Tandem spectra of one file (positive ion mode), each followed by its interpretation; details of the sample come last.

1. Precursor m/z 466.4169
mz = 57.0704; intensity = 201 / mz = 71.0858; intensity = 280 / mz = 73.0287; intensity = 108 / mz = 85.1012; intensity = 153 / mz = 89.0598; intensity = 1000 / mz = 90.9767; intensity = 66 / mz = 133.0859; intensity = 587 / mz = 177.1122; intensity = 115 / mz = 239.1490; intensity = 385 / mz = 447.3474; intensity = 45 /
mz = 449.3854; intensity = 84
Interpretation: Low-mass fragments fit 89.0598 C4H9O2+, 85.1012 C6H13+, 73.0287 C3H5O2+, 71.0858 C5H11+, 57.0704 C4H9+. tR 320 s.

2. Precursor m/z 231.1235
mz = 83.0605; intensity = 100; label = C4H7N2+ / mz = 87.9767; intensity = 62 / mz = 90.9765; intensity = 84 / mz = 104.0083; intensity = 120 / mz = 107.0602; intensity = 127; label = C6H7N2+ / mz = 148.0869; intensity = 211; label = C8H10N3+ (C4H5NO lost) / mz = 149.0713; intensity = 205; label = C8H9N2O+ (C4H6N2 lost) / mz = 150.0660; intensity = 339; label = C7H8N3O+ (C5H7N lost) / mz = 162.9977; intensity = 103 / mz = 172.0860; intensity = 62; label = C10H10N3+ (C2H5NO lost) /
mz = 184.8889; intensity = 167 / mz = 189.1137; intensity = 159; label = C10H13N4+ (C2H2O lost) / mz = 190.0968; intensity = 187; label = C10H12N3O+ (C2H3N lost) / mz = 231.1232; intensity = 1000; label = C12H15N4O+ (precursor)
Interpretation: Tentative composition C12H15N4O+. Confidence 0.64. tR 316 s.

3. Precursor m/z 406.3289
mz = 57.0703; intensity = 104; label = C4H9+ / mz = 64.9777; intensity = 38 / mz = 71.0859; intensity = 83; label = C5H11+ / mz = 85.1014; intensity = 42; label = C6H13+ / mz = 89.0598; intensity = 269 / mz = 90.0633; intensity = 42 / mz = 90.9768; intensity = 184 / mz = 133.0859; intensity = 43 / mz = 184.8890; intensity = 197 / mz = 195.1227; intensity = 47 /
mz = 360.3239; intensity = 845; label = C22H43NNaO+ (CH2O2 lost) / mz = 361.3273; intensity = 180 / mz = 365.1347; intensity = 56 / mz = 406.3287; intensity = 1000; label = C23H45NNaO3+ (precursor)
Interpretation: Tentative composition C23H45NNaO3+. This ion alone may not settle the call. Confidence 0.85. tR 320 s.

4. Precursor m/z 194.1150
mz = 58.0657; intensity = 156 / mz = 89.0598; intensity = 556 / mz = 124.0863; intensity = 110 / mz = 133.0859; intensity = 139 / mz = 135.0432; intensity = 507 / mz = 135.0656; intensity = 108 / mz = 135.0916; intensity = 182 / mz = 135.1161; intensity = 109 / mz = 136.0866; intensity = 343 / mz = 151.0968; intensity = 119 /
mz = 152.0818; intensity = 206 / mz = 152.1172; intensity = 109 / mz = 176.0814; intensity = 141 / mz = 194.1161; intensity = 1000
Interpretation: Low-mass fragments fit 136.0866 C7H10N3+, 135.1161 C10H15+, 135.0916 C8H11N2+, 124.0863 C6H10N3+, 89.0598 C4H9O2+, 58.0657 C3H8N+. tR 320 s.

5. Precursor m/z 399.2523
mz = 55.0548; intensity = 312; label = C4H7+ / mz = 57.0704; intensity = 1000; label = C4H9+ / mz = 71.0858; intensity = 247; label = C5H11+ / mz = 80.9481; intensity = 116 / mz = 83.0855; intensity = 254; label = C6H11+ / mz = 90.9768; intensity = 199 / mz = 101.0961; intensity = 309; label = C6H13O+ / mz = 129.0547; intensity = 114; label = C6H9O3+ / mz = 147.0652; intensity = 102; label = C6H11O4+ / mz = 162.9977; intensity = 247 /
mz = 184.8889; intensity = 329 / mz = 199.0728; intensity = 782; label = C6H16O5P+ / mz = 299.1609; intensity = 325; label = C12H28O6P+ / mz = 311.2928; intensity = 98
Interpretation: Likely Tri(butoxyethyl)phosphate, CCCCOCCOP(=O)(OCCOCCCC)OCCOCCCC (C18H39O7P, [M+H]+). Confidence 0.90. tR 319 s.
Candidates for C18H39O7P [M+H]+, with the chance of each: Tri(butoxyethyl)phosphate, CCCCOCCOP(=O)(OCCOCCCC)OCCOCCCC (90%); other (10%)

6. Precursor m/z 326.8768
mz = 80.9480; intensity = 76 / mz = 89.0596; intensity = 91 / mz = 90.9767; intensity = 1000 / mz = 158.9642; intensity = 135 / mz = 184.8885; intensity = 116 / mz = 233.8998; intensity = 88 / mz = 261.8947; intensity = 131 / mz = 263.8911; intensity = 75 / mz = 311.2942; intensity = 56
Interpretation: Likely inorganic or metal-containing ion. Confidence 0.80. tR 315 s.

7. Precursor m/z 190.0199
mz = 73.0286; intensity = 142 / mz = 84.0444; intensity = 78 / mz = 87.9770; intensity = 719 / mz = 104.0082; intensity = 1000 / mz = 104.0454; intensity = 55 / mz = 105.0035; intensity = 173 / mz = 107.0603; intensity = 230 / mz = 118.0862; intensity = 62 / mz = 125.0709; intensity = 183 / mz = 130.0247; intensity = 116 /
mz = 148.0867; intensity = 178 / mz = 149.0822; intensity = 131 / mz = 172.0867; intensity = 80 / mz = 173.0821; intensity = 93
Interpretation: Not annotated. tR 317 s.

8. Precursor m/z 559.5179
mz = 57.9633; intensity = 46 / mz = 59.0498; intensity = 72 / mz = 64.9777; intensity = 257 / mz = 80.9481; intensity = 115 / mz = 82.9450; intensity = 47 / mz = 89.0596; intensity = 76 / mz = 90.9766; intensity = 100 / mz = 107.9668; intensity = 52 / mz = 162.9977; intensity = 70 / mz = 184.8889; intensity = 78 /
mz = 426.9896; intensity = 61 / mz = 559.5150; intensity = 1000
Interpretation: Likely inorganic or metal-containing ion. Confidence 0.80. tR 319 s.

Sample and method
Sample origin: Homo sapiens
Mass spectrometer: Q Exactive
Sample metadata: method: C18 reverse phase, positive ESI, Q Exactive; extract: ethanol-water (9:1)
